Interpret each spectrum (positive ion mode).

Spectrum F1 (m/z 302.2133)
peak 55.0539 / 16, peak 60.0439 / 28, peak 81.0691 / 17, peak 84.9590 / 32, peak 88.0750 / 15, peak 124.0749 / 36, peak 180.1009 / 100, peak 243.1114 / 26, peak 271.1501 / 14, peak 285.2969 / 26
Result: Low-mass fragments fit 88.0750 C4H10NO+, 81.0691 C6H9+, 60.0439 C2H6NO+, 55.0539 C4H7+. No confident formula. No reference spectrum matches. Observed at 12.4 min.

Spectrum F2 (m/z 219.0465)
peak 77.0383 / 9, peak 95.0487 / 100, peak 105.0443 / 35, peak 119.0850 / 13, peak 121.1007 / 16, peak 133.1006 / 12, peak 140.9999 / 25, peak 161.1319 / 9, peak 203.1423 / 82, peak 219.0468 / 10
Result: Likely Diphenylsulfone, O=S(=O)(c1ccccc1)c1ccccc1 or a close isomer (C12H10O2S, [M+H]+). Observed at 12.4 min.

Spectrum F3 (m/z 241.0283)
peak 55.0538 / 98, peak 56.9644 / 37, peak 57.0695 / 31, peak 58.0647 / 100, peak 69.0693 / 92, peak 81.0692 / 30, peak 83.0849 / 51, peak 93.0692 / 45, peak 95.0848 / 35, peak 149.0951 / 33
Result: Composition C12H10NaO2S+; not identified further. This ion alone may not settle the call. Observed at 12.4 min.

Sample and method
Organism or sample type: Homo sapiens
Acquired on: Orbitrap Fusion Lumos
Group: suite 1 material B
Material: plasma (NIST RM 8231 suite)
Method: C18 HSS T3, positive mode
Extract: cold ethanol protein precipitation
Dataset: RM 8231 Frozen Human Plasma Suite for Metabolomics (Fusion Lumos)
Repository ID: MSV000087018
